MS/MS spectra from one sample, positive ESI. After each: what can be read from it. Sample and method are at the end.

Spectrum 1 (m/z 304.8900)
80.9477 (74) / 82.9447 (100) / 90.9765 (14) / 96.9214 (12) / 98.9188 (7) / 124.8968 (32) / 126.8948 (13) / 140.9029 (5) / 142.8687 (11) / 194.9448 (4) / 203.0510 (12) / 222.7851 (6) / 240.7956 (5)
Reads as inorganic or metal-containing ion. RT = 0.6 min

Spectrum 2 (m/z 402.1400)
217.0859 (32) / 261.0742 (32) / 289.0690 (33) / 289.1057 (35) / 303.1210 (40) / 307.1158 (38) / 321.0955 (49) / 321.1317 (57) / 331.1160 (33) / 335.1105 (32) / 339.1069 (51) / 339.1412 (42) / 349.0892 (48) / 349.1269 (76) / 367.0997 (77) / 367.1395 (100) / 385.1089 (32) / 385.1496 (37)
No formula scored well. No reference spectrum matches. RT = 4.0 min

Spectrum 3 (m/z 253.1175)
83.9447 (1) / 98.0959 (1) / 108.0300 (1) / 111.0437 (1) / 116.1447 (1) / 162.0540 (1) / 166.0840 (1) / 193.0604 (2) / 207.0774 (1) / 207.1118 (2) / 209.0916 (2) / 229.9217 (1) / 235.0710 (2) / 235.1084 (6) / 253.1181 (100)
Tentative composition C12H17N2O4+. The call may need more than this one scan. RT = 0.7 min

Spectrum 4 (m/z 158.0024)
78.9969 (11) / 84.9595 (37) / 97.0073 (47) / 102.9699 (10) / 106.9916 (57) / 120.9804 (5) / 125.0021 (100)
Probably not a sample metabolite as such: calcium adduct ion, CaC6H4N3+. RT = 0.7 min

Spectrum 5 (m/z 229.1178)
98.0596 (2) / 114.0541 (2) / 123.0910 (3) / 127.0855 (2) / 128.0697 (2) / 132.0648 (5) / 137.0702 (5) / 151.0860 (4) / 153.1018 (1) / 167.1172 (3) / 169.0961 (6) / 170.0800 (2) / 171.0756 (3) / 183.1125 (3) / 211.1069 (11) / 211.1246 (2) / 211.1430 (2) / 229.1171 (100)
Tentative composition C10H17N2O4+. RT = 0.7 min.
Peaks: 98.0596: C5H8NO+; 114.0541: C5H8NO2+; 123.0910: C7H11N2+; 127.0855: C6H11N2O+; 128.0697: C6H10NO2+; 132.0648: C5H10NO3+; 137.0702: C7H9N2O+; 151.0860: C8H11N2O+; 153.1018: C8H13N2O+; 167.1172: C9H15N2O+; 169.0961: C8H13N2O2+; 170.0800: C8H12NO3+; 171.0756: C7H11N2O3+; 183.1125: C9H15N2O2+; 211.1069: C10H15N2O3+; 229.1171: C10H17N2O4+ precursor
Structure candidates, most likely first: 2,4-diacetamido-2,4,6-trideoxy-altrose, CC(=O)NC1C(C)OC(O)C(NC(C)=O)C1O as [M+H-H2O]+ (14%); Ophiocoramide, COC(C)C1NC(=O)C2(O)CCCN2C1=O as [M+H]+ (4%); other (82%)

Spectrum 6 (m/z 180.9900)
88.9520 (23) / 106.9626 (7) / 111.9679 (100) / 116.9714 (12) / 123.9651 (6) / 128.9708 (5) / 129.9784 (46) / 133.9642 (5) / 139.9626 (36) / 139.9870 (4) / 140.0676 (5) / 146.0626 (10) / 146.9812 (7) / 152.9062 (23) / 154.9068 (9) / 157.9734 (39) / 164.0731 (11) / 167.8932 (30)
Reads as inorganic or metal-containing ion. RT = 0.6 min

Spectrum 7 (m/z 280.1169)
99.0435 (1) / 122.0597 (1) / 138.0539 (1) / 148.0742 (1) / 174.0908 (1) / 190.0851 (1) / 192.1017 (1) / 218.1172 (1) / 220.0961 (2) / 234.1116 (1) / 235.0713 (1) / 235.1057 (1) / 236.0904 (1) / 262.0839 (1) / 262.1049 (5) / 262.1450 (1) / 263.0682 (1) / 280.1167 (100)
The ion is C14H18NO5+. RT = 0.7 min.
Peaks: 99.0435: C5H7O2+; 122.0597: C7H8NO+; 138.0539: C7H8NO2+; 148.0742: C9H10NO+; 174.0908: C11H12NO+; 190.0851: C11H12NO2+; 192.1017: C11H14NO2+; 218.1172: C13H16NO2+; 220.0961: C12H14NO3+; 234.1116: C13H16NO3+; 236.0904: C12H14NO4+; 280.1167: C14H18NO5+ precursor

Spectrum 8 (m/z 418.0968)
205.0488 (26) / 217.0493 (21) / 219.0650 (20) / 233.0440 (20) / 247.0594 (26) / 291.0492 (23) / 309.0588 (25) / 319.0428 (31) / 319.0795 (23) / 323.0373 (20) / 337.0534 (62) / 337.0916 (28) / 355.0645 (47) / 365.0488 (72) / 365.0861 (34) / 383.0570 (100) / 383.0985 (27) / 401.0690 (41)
C16H20NO12+; most likely C16H16O12 as [M+NH4]+. No structure assigned. RT = 0.9 min.
Peaks: 205.0488: C11H9O4+; 217.0493: C12H9O4+; 219.0650: C12H11O4+; 233.0440: C12H9O5+; 247.0594: C13H11O5+; 291.0492: C14H11O7+; 309.0588: C14H13O8+; 319.0428: C15H11O8+; 323.0373: C14H11O9+; 337.0534: C15H13O9+; 355.0645: C15H15O10+; 365.0488: C16H13O10+; 401.0690: C16H17O12+

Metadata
Source given for the study: environmental samples
MS platform: Q Exactive
Setting: Amazon rain-forest soil
Extract: solid phase extraction (PPL), methanol
Method: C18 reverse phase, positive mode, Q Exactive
Material: soil dissolved organic matter
Title: Soil DOM
